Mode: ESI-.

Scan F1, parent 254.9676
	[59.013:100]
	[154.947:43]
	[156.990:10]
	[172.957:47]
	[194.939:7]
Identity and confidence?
Probably not a sample metabolite as such: salt cluster ion, C4H9O8PK-. The spectrum may be mixed. It comes off at 726 s. Energy setting: 30.

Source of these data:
Organism or sample type: Mus musculus
Acquired on: Thermo Q Exactive HF-X Orbitrap
Study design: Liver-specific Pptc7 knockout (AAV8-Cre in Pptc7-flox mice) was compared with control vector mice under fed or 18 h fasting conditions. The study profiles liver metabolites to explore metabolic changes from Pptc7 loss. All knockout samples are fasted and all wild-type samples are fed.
Sample: extract: acetonitrile/methanol/water 4/4/2; material: Liver; method: HILIC negative mode; genotype: wild type; treatment: fed (control)
Project: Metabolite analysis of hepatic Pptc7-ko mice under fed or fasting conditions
